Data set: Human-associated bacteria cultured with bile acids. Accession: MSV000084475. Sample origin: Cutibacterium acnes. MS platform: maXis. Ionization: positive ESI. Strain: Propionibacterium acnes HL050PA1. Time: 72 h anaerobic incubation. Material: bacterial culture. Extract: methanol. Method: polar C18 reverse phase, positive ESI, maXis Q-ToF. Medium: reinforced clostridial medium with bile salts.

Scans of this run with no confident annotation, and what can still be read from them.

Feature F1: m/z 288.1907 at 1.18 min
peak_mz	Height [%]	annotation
84.0437	5	C4H6NO+
84.0808	16	C5H10N+
86.0960	100	C5H12N+
87.0996	12
101.0724	6
110.0700	17
116.0684	15
129.1010	14
143.1203	15
147.1111	6
175.1104	10
183.1501	8	C10H19N2O+
185.1658	15	C10H21N2O+
187.1436	5	C9H19N2O2+
215.1365	12
221.1242	6
229.0994	8
244.0629	5
Call: Tentative composition C13H26N3O4+. Estimated probability 0.55.
Candidates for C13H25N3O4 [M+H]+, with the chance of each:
Leu-Gly-Val, CC(C)CC(N)C(=O)NCC(=O)NC(C(=O)O)C(C)C (0.14)
Gly-Ile-Val, CCC(C)C(NC(=O)CN)C(=O)NC(C(=O)O)C(C)C (0.07)
Gly-Val-Ile, CCC(C)C(NC(=O)C(NC(=O)CN)C(C)C)C(=O)O (0.04)
Ile-Gly-Val, CCC(C)C(N)C(=O)NCC(=O)NC(C(=O)O)C(C)C (0.04)
something else (0.71)

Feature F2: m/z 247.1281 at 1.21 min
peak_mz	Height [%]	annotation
84.0798	75	C5H10N+
85.0375	21
86.0963	100	C5H12N+
87.0558	19	C3H7N2O+
88.0375	55
96.0802	23	C6H10N+
98.0209	26
110.0238	35	C5H4NO2+
110.0706	51
113.1078	28	C6H13N2+
120.0778	17
124.0396	18	C6H6NO2+
129.1022	42	C6H13N2O+
132.0990	40
141.1017	78	C7H13N2O+
156.1000	41
166.0852	21
181.0960	72
Call: Tentatively aspartylleucine, CC(C)CC(NC(=O)C(N)CC(=O)O)C(=O)O or a related isomer (C10H18N2O5, [M+H]+). Class: Carboxylic acids and derivatives. Estimated probability 0.57.
Candidates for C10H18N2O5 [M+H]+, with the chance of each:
aspartylleucine, CC(C)CC(NC(=O)C(N)CC(=O)O)C(=O)O (0.57)
Asp-Ile, CCC(C)C(NC(=O)C(N)CC(=O)O)C(=O)O (0.04)
something else (0.39)

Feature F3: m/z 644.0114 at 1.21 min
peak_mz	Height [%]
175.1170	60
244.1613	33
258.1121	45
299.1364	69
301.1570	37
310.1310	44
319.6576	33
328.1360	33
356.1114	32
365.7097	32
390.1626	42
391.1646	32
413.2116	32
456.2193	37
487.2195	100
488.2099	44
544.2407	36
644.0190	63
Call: Tentative composition C21H20BrN9NaO5S2+.

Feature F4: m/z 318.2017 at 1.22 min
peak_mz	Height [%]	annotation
84.0442	7	C4H6NO+
84.0799	7	C5H10N+
86.0957	100	C5H12N+
87.0995	5
110.0704	3
120.0650	3
128.1086	5
129.1025	7	C6H13N2O+
143.1185	6	C7H15N2O+
144.1195	3
148.0600	4
159.0743	3
170.0456	4
173.1276	39	C8H17N2O2+
185.1649	14	C10H21N2O+
186.1660	3
215.1380	4	C10H19N2O3+
219.1326	5
Call: Ion C14H28N3O5+, likely [M+H]+ of C14H27N3O5; structure open. Estimated probability 0.87.
Candidates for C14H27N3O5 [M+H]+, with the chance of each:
Val-Leu-Ser, CC(C)CC(NC(=O)C(N)C(C)C)C(=O)NC(CO)C(=O)O (0.07)
Leu-Ser-Val, CC(C)CC(N)C(=O)NC(CO)C(=O)NC(C(=O)O)C(C)C (0.04)
Ser-Leu-Val, CC(C)CC(NC(=O)C(N)CO)C(=O)NC(C(=O)O)C(C)C (0.04)
Val-Ile-Ser, CCC(C)C(NC(=O)C(N)C(C)C)C(=O)NC(CO)C(=O)O (0.03)
something else (0.82)

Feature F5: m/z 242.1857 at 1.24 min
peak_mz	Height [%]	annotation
81.0299	18
84.0450	35	C4H6NO+
84.0801	100	C5H10N+
86.0955	35	C5H12N+
96.0816	15	C6H10N+
112.0744	32
113.1058	23
114.1115	15
120.0806	26
127.0500	67	C5H7N2O2+
141.1026	81	C7H13N2O+
152.1409	37
169.0971	23	C8H13N2O2+
170.1022	20
181.0965	32
197.1634	40
225.1601	67	C12H21N2O2+
226.1627	15
Call: Tentative composition C12H24N3O2+. A better scan would help confirm this. Estimated probability 0.87.
Candidates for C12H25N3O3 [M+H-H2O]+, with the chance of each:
H-Lys-Leu-OH, CC(C)CC(NC(=O)C(N)CCCCN)C(=O)O (0.18)
something else (0.82)

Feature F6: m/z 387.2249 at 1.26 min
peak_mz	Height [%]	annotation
84.0430	10
84.0806	7	C5H10N+
86.0955	32	C5H12N+
102.0550	16	C4H8NO2+
110.0714	7	C5H8N3+
112.0890	9
128.1052	8
129.1017	15	C6H13N2O+
130.0482	8
132.1019	9	C6H14NO2+
148.0582	11
155.0817	6	C7H11N2O2+
173.1276	54	C8H17N2O2+
187.1080	100	C8H15N2O3+
188.1102	10
197.1002	6
197.1269	12
215.1397	20	C10H19N2O3+
Call: Tentative composition C17H31N4O6+. Estimated probability 0.67.

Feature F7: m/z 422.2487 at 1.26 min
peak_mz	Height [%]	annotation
82.0648	20	C5H8N+
84.0439	26	C4H6NO+
84.0807	70	C5H10N+
86.0963	27	C5H12N+
126.0913	22	C7H12NO+
136.0755	30	C8H10NO+
164.1045	19
171.0780	18
195.1506	35
210.1095	42
221.1271	23	C12H17N2O2+
241.1539	100	C12H21N2O3+
243.1740	21	C17H23O+
260.1989	19
269.1500	24
302.2043	18
369.2042	20	C18H29N2O6+
386.2307	22	C18H32N3O6+
Call: Ion C18H36N3O8+, likely [M+H]+ of C18H35N3O8; structure open. A better scan would help confirm this. Estimated probability 0.73.

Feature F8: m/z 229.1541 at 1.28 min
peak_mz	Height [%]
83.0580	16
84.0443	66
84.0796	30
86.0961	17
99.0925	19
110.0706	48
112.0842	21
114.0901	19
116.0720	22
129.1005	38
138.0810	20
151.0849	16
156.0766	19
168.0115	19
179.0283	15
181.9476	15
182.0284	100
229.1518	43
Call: The ion is C11H21N2O3+. A better scan would help confirm this. Much of the strong signal is not assigned to this ion.
